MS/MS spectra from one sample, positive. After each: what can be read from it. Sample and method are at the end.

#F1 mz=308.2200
308.2207	100% (C18H30NO3+ (precursor)),
306.2063	8%,
293.2082	2%,
292.2135	3%,
291.2133	13%,
290.2085	78% (C18H28NO2+),
290.1225	3%,
282.2420	2%,
263.2172	3%,
262.2144	8% (C17H28NO+),
252.1653	3%,
249.1519	4%,
210.1448	3%,
199.1457	2%,
193.1669	2%,
193.1396	11%,
193.1183	3%,
192.1374	49% (C12H18NO+),
189.1076	3%,
179.9864	3%,
171.0931	3%,
167.1115	4%,
165.1084	3%,
164.1066	18% (C10H14NO+),
164.0823	6%,
163.0724	2%,
153.0915	4% (C9H13O2+),
149.0917	3%,
143.1108	3%,
139.1110	2%,
125.0981	5%,
125.0910	4%,
107.0867	3%,
97.0997	2%,
95.0880	2%,
81.0747	2%
Annotation: Ion C18H30NO3+, likely [M+H]+ of C18H29NO3; structure open. Retention 341 s.
Candidates for C18H29NO3 [M+H]+, with the chance of each: CCCCCc1ccc(C(=O)CCCCCCCC(=O)O)[nH]1 (in silico) 18%; something else 82%

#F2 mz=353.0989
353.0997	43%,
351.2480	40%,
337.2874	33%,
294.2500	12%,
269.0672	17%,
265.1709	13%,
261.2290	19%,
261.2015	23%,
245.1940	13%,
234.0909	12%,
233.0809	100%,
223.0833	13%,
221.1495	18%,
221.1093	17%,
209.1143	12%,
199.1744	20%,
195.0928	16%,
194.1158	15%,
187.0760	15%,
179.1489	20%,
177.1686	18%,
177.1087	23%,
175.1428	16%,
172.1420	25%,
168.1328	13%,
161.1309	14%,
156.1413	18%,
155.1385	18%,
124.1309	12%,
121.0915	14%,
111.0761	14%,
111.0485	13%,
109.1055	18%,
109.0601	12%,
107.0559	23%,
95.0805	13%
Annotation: Tentative composition C18H18NaO6+. Some main peaks are unassigned, so the spectrum may be mixed. Retention 337 s.

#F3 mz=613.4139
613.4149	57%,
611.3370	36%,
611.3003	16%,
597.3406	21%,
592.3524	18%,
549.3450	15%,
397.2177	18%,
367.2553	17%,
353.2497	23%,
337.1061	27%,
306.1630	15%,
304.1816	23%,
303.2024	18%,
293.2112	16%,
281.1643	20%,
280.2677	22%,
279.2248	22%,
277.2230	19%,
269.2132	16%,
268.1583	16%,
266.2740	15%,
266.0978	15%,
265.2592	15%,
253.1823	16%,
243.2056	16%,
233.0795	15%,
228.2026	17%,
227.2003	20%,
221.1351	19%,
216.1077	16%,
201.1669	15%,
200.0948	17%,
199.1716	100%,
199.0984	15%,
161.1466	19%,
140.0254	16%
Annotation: Tentative composition C30H61O12+. A better scan would help confirm this. Some main peaks are unassigned, so the spectrum may be mixed. Retention 341 s.

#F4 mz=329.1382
327.3367	13%,
310.2982	3%,
293.2032	2%,
165.0812	2%,
164.0793	18%,
163.0747	100% (C10H11O2+),
150.0658	5%,
150.0472	4%,
149.0611	48% (C9H9O2+),
149.0233	2%,
120.0528	3%,
119.0486	20% (C8H7O+),
109.0671	3%,
91.0548	5% (C7H7+)
Annotation: Tentatively 2-(2-benzoyloxyethoxy)ethyl 4-methylbenzoate, Cc1ccc(C(=O)OCCOCCOC(=O)c2ccccc2)cc1 (C19H20O5, [M+H]+). Likely class: Benzene and substituted derivatives. Retention 345 s.
Candidates for C19H20O5 [M+H]+, with the chance of each: 2-(2-benzoyloxyethoxy)ethyl 4-methylbenzoate, Cc1ccc(C(=O)OCCOCCOC(=O)c2ccccc2)cc1 60%; something else 40%

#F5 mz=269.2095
269.2072	20%,
267.1480	3%,
263.0659	3%,
252.1978	4%,
251.1998	41% (C16H27O2+),
250.1607	3%,
233.1874	4%,
233.1534	3%,
224.2097	13%,
223.2029	43%,
206.2001	5%,
205.1954	6% (C15H25+),
195.1199	2%,
180.1380	3%,
177.1326	3%,
167.1463	5%,
167.0667	2%,
157.1186	2%,
156.1107	13%,
155.1064	100% (C9H15O2+),
154.1374	3%,
141.1226	5%,
141.0827	3%,
137.1326	3%,
135.1233	4%,
133.1003	4%,
127.9652	3%,
125.0845	3%,
113.0957	10% (C7H13O+),
113.0766	3%,
112.0457	3%,
109.0995	4% (C8H13+),
99.0417	2%,
97.1033	3%,
96.0810	3%,
95.0875	9%
Annotation: Tentative composition C16H29O3+. A better scan would help confirm this. Retention 343 s.

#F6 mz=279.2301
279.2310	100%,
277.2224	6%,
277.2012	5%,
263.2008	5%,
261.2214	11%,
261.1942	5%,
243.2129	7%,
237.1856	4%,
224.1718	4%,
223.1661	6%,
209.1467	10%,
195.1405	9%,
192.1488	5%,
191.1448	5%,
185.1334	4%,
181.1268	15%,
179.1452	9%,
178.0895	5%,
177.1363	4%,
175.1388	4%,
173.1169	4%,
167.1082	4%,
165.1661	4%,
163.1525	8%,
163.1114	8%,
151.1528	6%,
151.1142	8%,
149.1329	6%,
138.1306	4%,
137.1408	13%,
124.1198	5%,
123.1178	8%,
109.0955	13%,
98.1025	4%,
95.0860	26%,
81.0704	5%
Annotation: A weak lead: FA 18:3, C18H30O2, [M+H]+. Retention 347 s.

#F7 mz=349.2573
331.1510	7%,
295.0828	9%,
291.1294	6%,
285.0847	5%,
277.2129	7%,
277.1635	5% (C13H25O6+),
277.0909	13%,
251.1620	8% (C15H23O3+),
243.0817	7%,
234.0652	6%,
233.0889	5%,
227.1016	7%,
221.1004	7% (C9H17O6+),
219.1447	7%,
218.0923	7%,
207.0578	5%,
200.1717	14%,
200.1447	10%,
199.1672	100% (C12H23O2+),
195.1267	7%,
183.0157	6%,
177.0397	5%,
174.0848	8%,
173.1176	13% (C9H17O3+),
163.1122	7% (C11H15O+),
155.1403	5%,
152.0604	6%,
133.0837	17%,
123.0378	5%,
113.1023	5%,
110.0435	8%,
105.0376	6%,
99.0822	7% (C6H11O+),
98.9873	5%,
95.0822	5%,
93.0718	5%
Annotation: Tentative composition C18H37O6+. Retention 337 s.
Candidates for C18H36O6 [M+H]+, with the chance of each: 2-[2-[2-(2-hydroxyethoxy)ethoxy]ethoxy]ethyl decanoate, CCCCCCCCCC(=O)OCCOCCOCCOCCO 38%; 12-[2-[2-(2-hydroxyethoxy)ethoxy]ethoxy]dodecanoic acid, O=C(O)CCCCCCCCCCCOCCOCCOCCO 7%; something else 55%

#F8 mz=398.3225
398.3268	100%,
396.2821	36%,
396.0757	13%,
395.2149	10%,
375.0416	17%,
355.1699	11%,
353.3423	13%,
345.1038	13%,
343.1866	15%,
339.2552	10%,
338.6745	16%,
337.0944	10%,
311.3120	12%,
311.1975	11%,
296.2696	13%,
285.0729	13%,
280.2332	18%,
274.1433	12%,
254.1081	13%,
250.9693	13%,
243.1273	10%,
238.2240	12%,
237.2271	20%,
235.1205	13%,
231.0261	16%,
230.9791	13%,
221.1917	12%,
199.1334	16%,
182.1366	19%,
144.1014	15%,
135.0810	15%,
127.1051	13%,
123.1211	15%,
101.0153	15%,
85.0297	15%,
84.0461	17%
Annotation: Fragments with one fitting formula: 85.0297 C4H5O2+, 84.0461 C4H6NO+. Often a marker: 84.0461 (glutamate or glutamine fragment); isomers are possible. Retention 349 s.

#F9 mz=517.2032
351.1393	11% (C25H19O2+),
308.1174	8%,
307.1173	31% (C16H19O6+),
194.0902	6%,
193.0856	48% (C11H13O3+),
193.0392	3%,
150.0629	10%,
149.0600	100% (C9H9O2+),
113.0630	3%,
105.0326	9% (C7H5O+)
Annotation: Tentative composition C27H33O10+. A better scan would help confirm this. Retention 349 s.
Candidates for C27H32O10 [M+H]+, with the chance of each: O=C(CCCC(=O)OCCOCCOC(=O)c1ccccc1)OCCOCCOC(=O)c1ccccc1 (in silico) 12%; CC(C)(C(=O)OCCOCCOC(=O)c1ccccc1)C(=O)OCCOCCOC(=O)c1ccccc1 (in silico) 3%; something else 85%

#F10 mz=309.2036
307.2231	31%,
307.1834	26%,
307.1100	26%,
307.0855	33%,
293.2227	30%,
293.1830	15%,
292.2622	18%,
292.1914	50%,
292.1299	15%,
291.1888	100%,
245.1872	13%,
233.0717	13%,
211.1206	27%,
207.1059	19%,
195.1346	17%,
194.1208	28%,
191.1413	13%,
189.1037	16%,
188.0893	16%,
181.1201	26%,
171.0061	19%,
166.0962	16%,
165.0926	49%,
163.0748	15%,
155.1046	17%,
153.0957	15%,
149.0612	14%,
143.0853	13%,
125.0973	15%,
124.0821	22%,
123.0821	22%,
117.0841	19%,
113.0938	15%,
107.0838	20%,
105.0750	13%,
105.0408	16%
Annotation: Tentative composition C18H29O4+. A better scan would help confirm this. Some main peaks are unassigned, so the spectrum may be mixed. Retention 349 s.

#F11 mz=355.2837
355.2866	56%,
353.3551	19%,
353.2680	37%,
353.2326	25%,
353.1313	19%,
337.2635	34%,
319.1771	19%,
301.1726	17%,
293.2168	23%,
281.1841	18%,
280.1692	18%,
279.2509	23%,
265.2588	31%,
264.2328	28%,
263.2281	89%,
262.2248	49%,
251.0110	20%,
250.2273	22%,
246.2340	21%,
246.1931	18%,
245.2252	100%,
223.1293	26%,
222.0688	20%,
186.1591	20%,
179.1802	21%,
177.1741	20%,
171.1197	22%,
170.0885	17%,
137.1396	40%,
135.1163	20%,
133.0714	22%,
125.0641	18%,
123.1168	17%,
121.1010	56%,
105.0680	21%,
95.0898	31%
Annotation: Tentative composition C21H39O4+. Some main peaks are unassigned, so the spectrum may be mixed. Retention 347 s.

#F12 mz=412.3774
412.3757	100% (C25H50NO3+ (precursor)),
410.2527	1%,
410.1932	1%,
332.1836	1%,
276.2209	1%,
274.1556	1%,
271.1303	1%,
267.0594	1%,
255.1344	1%,
227.1683	1%,
193.1234	1% (C12H17O2+),
184.0513	1%,
182.1558	1% (C11H20NO+),
181.1621	1%,
173.1015	1%,
171.0882	1%,
163.1282	1%,
162.1391	1%,
153.0980	1%,
151.1570	1%,
149.1321	1%,
149.0930	1%,
144.0835	1%,
141.1689	1%,
137.0908	1%,
131.1275	4%,
130.1220	23% (C7H16NO+),
130.0496	1%,
129.1031	1%,
125.0887	1%,
114.0550	1%,
113.0949	2% (C7H13O+),
111.0801	1% (C7H11O+),
107.0709	1%,
101.0715	1%,
95.0838	5% (C7H11+)
Annotation: Tentative composition C25H50NO3+. Retention 341 s.

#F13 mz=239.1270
164.0858	12%,
163.1484	8%,
163.0739	100% (C10H11O2+),
139.1542	6%,
117.0886	2%,
116.9849	5%,
105.0355	23%,
105.0115	7%
Annotation: Ion C13H19O4+, likely [M+H]+ of C13H18O4; structure open. A better scan would help confirm this. Retention 347 s.
Candidates for C13H18O4 [M+H]+, with the chance of each: 1-(2-hydroxypropoxy)propan-2-yl benzoate, CC(O)COCC(C)OC(=O)c1ccccc1 30%; 3-(3-hydroxypropoxy)propyl benzoate, O=C(OCCCOCCCO)c1ccccc1 11%; 2-(2-hydroxypropoxy)propyl benzoate, CC(O)COC(C)COC(=O)c1ccccc1 5%; 1-(1-hydroxypropan-2-yloxy)propan-2-yl benzoate, CC(CO)OCC(C)OC(=O)c1ccccc1 5%; 2-(1-hydroxypropan-2-yloxy)propyl benzoate, CC(CO)OC(C)COC(=O)c1ccccc1 3%; something else 46%

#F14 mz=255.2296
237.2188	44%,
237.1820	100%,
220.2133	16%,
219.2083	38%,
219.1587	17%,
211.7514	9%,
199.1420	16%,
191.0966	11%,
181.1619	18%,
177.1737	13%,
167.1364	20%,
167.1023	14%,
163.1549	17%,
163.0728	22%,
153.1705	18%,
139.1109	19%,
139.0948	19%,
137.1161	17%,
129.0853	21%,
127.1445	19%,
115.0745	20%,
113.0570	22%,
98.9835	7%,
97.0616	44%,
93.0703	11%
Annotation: Composition C16H31O2+; not identified further. A better scan would help confirm this. Some main peaks are unassigned, so the spectrum may be mixed. Retention 349 s.

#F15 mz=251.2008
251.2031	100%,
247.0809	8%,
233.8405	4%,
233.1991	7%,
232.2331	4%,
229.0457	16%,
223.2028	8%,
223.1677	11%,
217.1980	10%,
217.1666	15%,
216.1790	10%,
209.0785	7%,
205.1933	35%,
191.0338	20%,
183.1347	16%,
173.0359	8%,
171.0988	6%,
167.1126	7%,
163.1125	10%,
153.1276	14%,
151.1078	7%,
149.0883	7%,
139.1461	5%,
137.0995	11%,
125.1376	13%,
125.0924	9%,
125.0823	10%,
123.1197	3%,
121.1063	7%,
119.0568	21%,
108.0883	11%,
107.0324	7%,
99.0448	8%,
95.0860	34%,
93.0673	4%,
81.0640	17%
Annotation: Tentative composition C16H27O2+. Retention 344 s.

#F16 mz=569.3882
567.3526	2%,
566.4036	3%,
553.3709	3%,
552.4070	3%,
450.3093	2%,
439.3977	3%,
433.3080	3%,
353.1943	3%,
339.0092	3%,
338.1005	7%,
337.0978	28%,
331.2509	5% (C18H35O5+),
331.1954	2%,
295.1988	5%,
295.0881	4%,
283.1738	2%,
268.2222	2%,
267.8477	3%,
265.2048	2%,
261.1109	9% (C15H17O4+),
259.1579	3%,
252.1258	3%,
245.1458	2%,
229.1845	2%,
221.1375	4%,
217.1292	3%,
210.1156	2%,
200.1653	15%,
199.1675	100% (C12H23O2+),
177.1122	6% (C8H17O4+),
167.1379	3%,
163.0802	2%,
133.0839	6%,
99.0850	2%,
89.0584	3%,
84.0820	3%
Annotation: Tentatively CCCCCCCCCC(=O)OCCOCCOCCOCCOCCOCCOCCOCCOCCO (C28H56O11, [M+H]+). A better scan would help confirm this. Retention 340 s.
Candidates for C28H56O11 [M+H]+, with the chance of each: CCCCCCCCCC(=O)OCCOCCOCCOCCOCCOCCOCCOCCOCCO 62%; something else 38%

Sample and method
Source: Homo sapiens
MS platform: maXis
Preparation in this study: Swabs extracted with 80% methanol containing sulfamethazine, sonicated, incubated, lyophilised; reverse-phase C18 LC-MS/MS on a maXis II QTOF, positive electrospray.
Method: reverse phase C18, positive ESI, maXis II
Extract: 80% methanol
Treatment: decomposition of donor body outdoors
Clinical group: deceased
Material: skin swab
Project: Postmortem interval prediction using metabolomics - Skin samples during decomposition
